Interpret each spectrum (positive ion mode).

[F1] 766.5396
strong (>30%): 298.3453 [C20H44N+] 766.5400 [precursor]
medium (5-30%): 413.2637 [C19H42O7P+] 577.5207 623.5085 625.5253 725.5483 749.5497
weak (<5%): 468.3922 468.4154 579.5350 [C37H71O4+] 580.5242 581.5400 749.4579
Call: C43H77NO8P+; most likely C43H76NO8P as [M+H]+. No structure assigned. Eluted at 347 s.

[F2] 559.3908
strong (>30%): 447.2646 [C26H40O4P+] 503.3250 [C30H48O4P+ loss of C4H8] 559.3892 [precursor]
medium (5-30%): 335.1454 391.2032 [C22H32O4P+]
weak (<5%): 279.0734 335.1262 503.2818
Call: C34H56O4P+; most likely C34H55O4P as [M+H]+. No structure assigned. Eluted at 349 s.

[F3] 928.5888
strong (>30%): 651.5347
medium (5-30%): 911.5623 [C49H84O13P+ loss of NH3] 928.5912 [precursor]
weak (<5%): 341.3029
Call: A weak lead: PI 40:6, C49H83O13P, [M+NH4]+. Eluted at 350 s.

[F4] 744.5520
strong (>30%): 744.5518 [precursor]
medium (5-30%): 184.0731 [C5H15NO4P+] 601.5182 [C39H69O4+]
weak (<5%): 354.3744 [C23H48NO+] 685.4222 727.5285 [C41H76O8P+ loss of NH3]
Call: Tentative composition C41H79NO8P+. Class: Glycerophospholipids. Eluted at 356 s.

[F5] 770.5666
strong (>30%): 770.5679 [precursor]
medium (5-30%): 184.0730 [C5H15NO4P+]
weak (<5%): 627.5400 629.5390 711.4260
Call: Tentative composition C43H81NO8P+. Eluted at 365 s.

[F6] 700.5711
strong (>30%): 520.5100 [C34H66NO2+] 682.5583 [C40H76NO7+ loss of H2O] 700.5731 [precursor]
medium (5-30%): 264.2676 [C18H34N+] 502.4958 [C34H64NO+] 538.5263
weak (<5%): 184.0729 252.2681 282.2768 490.4945 504.5150 683.4808
Call: A weak lead: HexCer 34:1;O2, C40H77NO8, [M+H]+. Eluted at 369 s.

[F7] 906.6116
strong (>30%): 629.5476 [C41H73O4+]
medium (5-30%): 889.5765 [C47H86O13P+ loss of NH3] 906.6045 [precursor]
weak (<5%): 341.3039 732.5460 806.5706
Call: C47H89NO13P+; most likely C47H85O13P as [M+NH4]+. No structure assigned. Class: Glycerophospholipids. Eluted at 371 s.

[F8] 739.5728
strong (>30%): 739.5728 [precursor]
medium (5-30%): 556.5062 680.4980 [C37H72NNaO6P+ loss of C3H9N]
Call: C40H81N2NaO6P+; most likely C40H81N2O6P as [M+Na]+. No structure assigned. Class: Sphingolipids. Eluted at 372 s.

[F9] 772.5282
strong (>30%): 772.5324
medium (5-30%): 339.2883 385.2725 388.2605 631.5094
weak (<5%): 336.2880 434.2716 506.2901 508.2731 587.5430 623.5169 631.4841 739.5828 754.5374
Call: Neutral losses: C2H8NO4P to 631.5094. No formula scored well. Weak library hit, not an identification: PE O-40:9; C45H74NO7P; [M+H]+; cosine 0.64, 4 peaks. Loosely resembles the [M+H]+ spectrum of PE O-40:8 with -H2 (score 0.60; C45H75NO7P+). Eluted at 374 s.

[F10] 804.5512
strong (>30%): 804.5514 [precursor]
medium (5-30%): 621.4832 745.4730 [C41H71NaO8P+ loss of C3H9N]
weak (<5%): 146.9814 [C2H5NaO4P+] 599.5005 758.5667 759.5799 801.9766
Call: C44H80NNaO8P+; most likely C44H80NO8P as [M+Na]+. No structure assigned. Class: Glycerophospholipids. Eluted at 375 s.

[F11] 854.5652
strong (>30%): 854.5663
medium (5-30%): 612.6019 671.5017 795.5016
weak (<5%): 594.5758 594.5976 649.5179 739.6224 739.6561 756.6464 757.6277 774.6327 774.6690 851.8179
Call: Tentative composition C50H81NO8P+. The call may need more than this one scan. Eluted at 376 s.

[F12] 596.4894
strong (>30%): 561.4480 [C35H61O5+ loss of H2O + NH3] 579.4598 [C35H63O6+ loss of NH3] 596.4879 [precursor]
medium (5-30%): 207.0997 225.1126 [C12H17O4+] 291.1603 309.1693 [C17H25O5+] 421.3364 477.3930 [C30H53O4+]
weak (<5%): 165.0908 [C10H13O2+] 211.0970 [C11H15O4+] 221.1174 [C13H17O3+] 340.3931 [C23H50N+] 533.4415
Call: Tentative composition C35H66NO6+. Eluted at 385 s.

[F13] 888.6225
strong (>30%): 790.6567 [C48H88NO7+ loss of H2O4S] 808.6660 [C48H90NO8+ loss of SO3] 888.6112 [precursor]
medium (5-30%): 264.2691 [C18H34N+] 610.5853 628.6048
weak (<5%): 262.2534 [C18H32N+] 646.6085 741.4648 741.4985 806.5808 828.4828 828.5103 870.6410
Call: A weak lead: SHexCer 42:3;O2, C48H89NO11S, [M+H]+. Eluted at 385 s.

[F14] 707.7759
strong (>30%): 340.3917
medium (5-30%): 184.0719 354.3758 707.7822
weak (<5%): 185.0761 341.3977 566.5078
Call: Formula candidates: C47H99N2O+ (score 0.16, explains 53%). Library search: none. Eluted at 390 s.

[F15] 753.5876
strong (>30%): 753.5839 [precursor]
medium (5-30%): 570.5195 [C36H69NNaO2+] 580.5361 694.5074
weak (<5%): 579.5328 581.5501 751.2050
Call: Tentative composition C41H83N2NaO6P+. Class: Sphingolipids. Eluted at 392 s.

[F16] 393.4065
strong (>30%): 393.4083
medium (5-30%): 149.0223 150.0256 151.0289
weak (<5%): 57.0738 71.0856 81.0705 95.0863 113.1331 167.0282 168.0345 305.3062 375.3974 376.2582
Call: Neutral losses: H2O to 375.3974. By mass alone: 113.1331 C8H17+, 81.0705 C6H9+, 71.0856 C5H11+. No formula scored well. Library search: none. Eluted at 394 s.

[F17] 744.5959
strong (>30%): 546.5244 [C36H68NO2+] 564.5352 [C36H70NO3+] 726.5883 [C42H80NO8+ loss of H2O] 744.5935 [precursor]
medium (5-30%): 184.0727 264.2689 [C18H34N+] 534.5253 [C35H68NO2+] 603.5259
weak (<5%): 252.2680 282.2793 300.2891 548.5415 582.5455 [C36H72NO4+]
Call: A weak lead: HexCer 36:1;O3, C42H81NO9, [M+H]+. Eluted at 395 s.

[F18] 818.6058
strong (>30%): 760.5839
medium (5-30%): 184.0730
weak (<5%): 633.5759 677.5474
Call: Tentative composition C48H85NO7P+. A better scan would help confirm this. Eluted at 399 s.

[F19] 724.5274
strong (>30%): 361.2735 [C23H37O3+] 364.2612 724.5257 [precursor]
medium (5-30%): 484.2794 [C25H43NO6P+] 583.5074 [C39H67O3+]
weak (<5%): 119.0859 203.1796 [C15H23+] 266.2844 [C18H36N+] 269.2266 279.2680 [C19H35O+] 287.2365 330.2819 438.2974 706.5145 [C41H73NO6P+ loss of H2O]
Call: A weak lead: PE O-36:5, C41H74NO7P, [M+H]+. Eluted at 399 s.

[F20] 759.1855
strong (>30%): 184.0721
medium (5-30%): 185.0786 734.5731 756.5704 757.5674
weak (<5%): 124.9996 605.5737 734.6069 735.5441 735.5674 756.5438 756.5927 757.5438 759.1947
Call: Formula candidates: C37H36NaO16+ (score 0.11, explains 40%). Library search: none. Eluted at 403 s.

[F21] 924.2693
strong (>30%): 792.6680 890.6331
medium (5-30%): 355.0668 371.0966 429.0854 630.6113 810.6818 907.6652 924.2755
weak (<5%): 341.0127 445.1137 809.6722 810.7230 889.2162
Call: Likely siloxane background ion. A better scan would help confirm this. Eluted at 406 s.

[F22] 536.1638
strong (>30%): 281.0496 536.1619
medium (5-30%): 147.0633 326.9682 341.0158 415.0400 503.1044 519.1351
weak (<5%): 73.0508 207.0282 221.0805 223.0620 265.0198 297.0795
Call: Likely siloxane background ion. Eluted at 412 s.

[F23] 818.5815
strong (>30%): 633.5821 [C41H77O4+] 677.5484 [C38H78O7P+] 760.5829 818.5865 [precursor]
medium (5-30%): 184.0726
weak (<5%): 352.2858
Call: Tentative composition C42H86NNaO10P+. Another ion of the same compound would help confirm this. Eluted at 418 s.

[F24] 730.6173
strong (>30%): 550.5541 [C36H72NO2+] 568.5654 [C36H74NO3+] 730.6165 [precursor]
medium (5-30%): 284.2928 [C18H38NO+] 340.3923 [C23H50N+]
weak (<5%): 266.2845 302.3013 532.5414 566.7601 712.5932
Call: Likely the lipid HexCer 36:0;O2 (C42H83NO8, [M+H]+). Eluted at 420 s.

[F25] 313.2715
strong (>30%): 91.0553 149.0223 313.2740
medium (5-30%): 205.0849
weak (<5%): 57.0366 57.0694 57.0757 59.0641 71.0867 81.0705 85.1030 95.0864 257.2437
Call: Tentative composition C19H37O3+. May be an in-source fragment. Eluted at 422 s.

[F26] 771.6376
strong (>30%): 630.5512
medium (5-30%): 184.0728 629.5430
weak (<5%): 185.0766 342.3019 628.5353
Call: Tentative composition C44H88N2O6P+. Eluted at 423 s.

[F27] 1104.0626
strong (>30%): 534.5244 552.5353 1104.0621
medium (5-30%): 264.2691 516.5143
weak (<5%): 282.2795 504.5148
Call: Tentative composition C70H139N2O6+. Much of the strong signal is not assigned to this ion. Eluted at 429 s.

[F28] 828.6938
strong (>30%): 630.6238 810.6833 [C48H92NO8+ loss of H2O] 828.7010
medium (5-30%): 184.0735 264.2677 [C18H34N+] 648.6131 766.5116 768.5074 770.5857
weak (<5%): 408.3819 618.6043 666.6083 768.5395 810.7583
Call: C48H94NO9+; most likely C48H93NO9 as [M+H]+. No structure assigned. Class: Sphingolipids. A better scan would help confirm this. Eluted at 432 s.

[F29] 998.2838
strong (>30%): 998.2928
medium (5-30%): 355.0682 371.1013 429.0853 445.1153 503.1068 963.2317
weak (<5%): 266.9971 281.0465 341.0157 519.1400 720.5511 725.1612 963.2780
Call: Likely siloxane background ion. Eluted at 434 s.

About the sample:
Species: Mus musculus
Sample: strain: C57BL/6; treatment: high-fat diet; time: 16 weeks of age; material: dorsal root ganglia
Dataset: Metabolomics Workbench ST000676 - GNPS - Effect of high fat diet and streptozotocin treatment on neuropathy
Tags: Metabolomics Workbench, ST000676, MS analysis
